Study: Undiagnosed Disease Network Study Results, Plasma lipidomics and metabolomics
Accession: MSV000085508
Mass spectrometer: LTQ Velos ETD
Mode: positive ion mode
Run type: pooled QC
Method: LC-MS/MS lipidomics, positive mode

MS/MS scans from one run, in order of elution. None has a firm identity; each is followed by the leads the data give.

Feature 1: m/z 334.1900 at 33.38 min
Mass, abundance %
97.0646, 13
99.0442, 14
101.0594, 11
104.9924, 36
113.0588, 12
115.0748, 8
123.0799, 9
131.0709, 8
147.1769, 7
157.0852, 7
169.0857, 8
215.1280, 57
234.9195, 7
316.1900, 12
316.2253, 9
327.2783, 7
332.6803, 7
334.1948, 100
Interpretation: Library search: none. Formula: undetermined. Fragments with one fitting formula: 131.0709 C6H11O3+, 99.0442 C5H7O2+, 97.0646 C6H9O+.

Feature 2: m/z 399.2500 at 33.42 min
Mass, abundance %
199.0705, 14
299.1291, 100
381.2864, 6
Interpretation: The ion is C18H40O7P+. This scan alone may not settle the call. Some main peaks are unassigned, so the spectrum may be mixed.

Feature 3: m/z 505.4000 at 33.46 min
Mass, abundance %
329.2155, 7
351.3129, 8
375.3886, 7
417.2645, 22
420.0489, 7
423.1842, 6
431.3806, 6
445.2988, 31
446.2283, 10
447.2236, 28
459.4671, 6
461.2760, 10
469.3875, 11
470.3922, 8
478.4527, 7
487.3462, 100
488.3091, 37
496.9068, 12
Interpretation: Best ion formula, uncertain: C30H53N2O4+. This scan alone may not settle the call.

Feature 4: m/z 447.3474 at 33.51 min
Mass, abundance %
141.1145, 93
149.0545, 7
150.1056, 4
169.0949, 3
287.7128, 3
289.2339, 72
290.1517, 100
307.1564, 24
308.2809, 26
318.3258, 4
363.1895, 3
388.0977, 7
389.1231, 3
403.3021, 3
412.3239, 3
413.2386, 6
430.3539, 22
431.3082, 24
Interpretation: Best ion formula, uncertain: C28H47O4+. This scan alone may not settle the call. Some main peaks are unassigned, so the spectrum may be mixed.

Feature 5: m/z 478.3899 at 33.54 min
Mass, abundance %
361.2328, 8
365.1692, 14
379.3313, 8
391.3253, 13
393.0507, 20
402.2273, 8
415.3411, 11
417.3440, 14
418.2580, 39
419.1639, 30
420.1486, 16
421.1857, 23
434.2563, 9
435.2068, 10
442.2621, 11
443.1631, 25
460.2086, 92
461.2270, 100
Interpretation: Best ion formula, uncertain: C29H52NO4+. This scan alone may not settle the call.

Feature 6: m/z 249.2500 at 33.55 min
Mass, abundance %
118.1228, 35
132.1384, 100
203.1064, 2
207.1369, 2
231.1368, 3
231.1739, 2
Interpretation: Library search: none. Formula: undetermined.

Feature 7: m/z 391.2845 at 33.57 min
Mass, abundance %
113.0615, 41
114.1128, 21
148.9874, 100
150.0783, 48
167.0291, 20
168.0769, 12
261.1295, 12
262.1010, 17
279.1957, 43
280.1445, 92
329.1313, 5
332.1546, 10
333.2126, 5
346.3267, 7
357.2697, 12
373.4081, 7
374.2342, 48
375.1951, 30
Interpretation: The ion is C24H39O4+. This scan alone may not settle the call. Some main peaks are unassigned, so the spectrum may be mixed.

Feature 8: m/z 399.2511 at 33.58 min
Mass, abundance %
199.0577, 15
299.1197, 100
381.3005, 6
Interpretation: The ion is C18H40O7P+. This scan alone may not settle the call. Some main peaks are unassigned, so the spectrum may be mixed.

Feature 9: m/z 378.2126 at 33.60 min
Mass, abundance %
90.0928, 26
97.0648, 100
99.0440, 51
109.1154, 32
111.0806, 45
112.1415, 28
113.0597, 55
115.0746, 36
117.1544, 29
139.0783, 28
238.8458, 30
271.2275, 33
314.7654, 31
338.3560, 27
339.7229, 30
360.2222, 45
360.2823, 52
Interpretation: Best ion formula, uncertain: C17H32NO8+. This spectrum alone may not be enough to confirm it.

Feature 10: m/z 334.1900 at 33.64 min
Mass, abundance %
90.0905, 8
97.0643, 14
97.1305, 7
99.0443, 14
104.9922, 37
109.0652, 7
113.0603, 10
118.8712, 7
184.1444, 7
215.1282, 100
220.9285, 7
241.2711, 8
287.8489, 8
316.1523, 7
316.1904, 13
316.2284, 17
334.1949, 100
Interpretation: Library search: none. Formula: undetermined. Fragments with one fitting formula: 113.0603 C6H9O2+, 109.0652 C7H9O+, 99.0443 C5H7O2+.

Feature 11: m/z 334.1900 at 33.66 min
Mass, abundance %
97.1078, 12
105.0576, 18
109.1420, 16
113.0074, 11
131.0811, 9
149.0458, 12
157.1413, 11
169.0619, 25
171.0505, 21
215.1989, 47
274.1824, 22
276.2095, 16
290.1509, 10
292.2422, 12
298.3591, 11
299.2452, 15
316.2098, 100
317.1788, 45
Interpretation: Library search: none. Formula: undetermined. Fragments with one fitting formula: 131.0811 C5H11N2O2+.

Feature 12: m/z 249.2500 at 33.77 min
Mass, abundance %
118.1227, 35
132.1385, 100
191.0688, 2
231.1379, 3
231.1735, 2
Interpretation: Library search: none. Formula: undetermined.

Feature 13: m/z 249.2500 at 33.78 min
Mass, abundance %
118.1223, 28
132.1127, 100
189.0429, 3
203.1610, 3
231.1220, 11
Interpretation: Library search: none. Formula: undetermined.

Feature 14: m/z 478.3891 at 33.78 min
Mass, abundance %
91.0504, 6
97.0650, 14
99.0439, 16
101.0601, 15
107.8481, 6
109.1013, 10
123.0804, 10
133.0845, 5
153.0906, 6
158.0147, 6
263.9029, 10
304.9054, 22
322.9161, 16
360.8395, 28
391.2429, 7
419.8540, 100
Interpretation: Best ion formula, uncertain: C29H52NO4+. This scan alone may not settle the call.

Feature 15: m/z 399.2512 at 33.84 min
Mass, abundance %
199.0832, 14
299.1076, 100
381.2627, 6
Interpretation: The ion is C18H40O7P+. This scan alone may not settle the call. Some main peaks are unassigned, so the spectrum may be mixed.

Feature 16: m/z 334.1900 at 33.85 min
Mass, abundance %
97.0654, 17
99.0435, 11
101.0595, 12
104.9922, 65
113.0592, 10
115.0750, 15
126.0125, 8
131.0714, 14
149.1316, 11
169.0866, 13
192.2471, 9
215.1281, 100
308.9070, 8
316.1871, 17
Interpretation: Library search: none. Formula: undetermined. Fragments with one fitting formula: 169.0866 C9H13O3+, 101.0595 C5H9O2+, 97.0654 C6H9O+.

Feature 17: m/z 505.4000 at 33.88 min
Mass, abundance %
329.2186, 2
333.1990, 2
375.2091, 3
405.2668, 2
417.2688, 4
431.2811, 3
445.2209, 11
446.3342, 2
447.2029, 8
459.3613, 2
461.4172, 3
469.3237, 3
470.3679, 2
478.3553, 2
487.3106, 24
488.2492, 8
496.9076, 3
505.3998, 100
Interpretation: Best ion formula, uncertain: C30H53N2O4+. This scan alone may not settle the call.

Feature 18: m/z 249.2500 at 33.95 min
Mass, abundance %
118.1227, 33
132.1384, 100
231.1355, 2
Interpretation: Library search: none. Formula: undetermined.

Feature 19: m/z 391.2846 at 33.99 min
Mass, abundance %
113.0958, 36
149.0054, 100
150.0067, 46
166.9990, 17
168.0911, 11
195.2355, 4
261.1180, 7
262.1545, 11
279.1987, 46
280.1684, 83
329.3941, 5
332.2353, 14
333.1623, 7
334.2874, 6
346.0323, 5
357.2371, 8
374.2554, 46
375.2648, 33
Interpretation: Best ion formula, uncertain: C24H39O4+. This scan alone may not settle the call.

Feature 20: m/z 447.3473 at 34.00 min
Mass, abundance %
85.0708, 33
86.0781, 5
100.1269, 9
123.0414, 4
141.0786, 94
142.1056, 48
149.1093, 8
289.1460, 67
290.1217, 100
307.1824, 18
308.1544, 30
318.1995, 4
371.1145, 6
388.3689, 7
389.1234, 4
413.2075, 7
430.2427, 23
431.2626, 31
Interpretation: Best ion formula, uncertain: C28H47O4+. This scan alone may not settle the call. Some main peaks are unassigned, so the spectrum may be mixed.

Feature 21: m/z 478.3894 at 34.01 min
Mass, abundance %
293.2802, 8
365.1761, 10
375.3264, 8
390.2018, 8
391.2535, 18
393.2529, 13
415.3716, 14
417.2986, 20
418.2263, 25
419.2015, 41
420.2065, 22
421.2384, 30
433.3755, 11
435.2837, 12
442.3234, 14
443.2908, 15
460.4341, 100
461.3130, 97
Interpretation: Best ion formula, uncertain: C29H52NO4+. This scan alone may not settle the call.

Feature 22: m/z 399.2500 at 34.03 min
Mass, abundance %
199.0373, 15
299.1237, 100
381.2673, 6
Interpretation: The ion is C18H40O7P+. This scan alone may not settle the call.
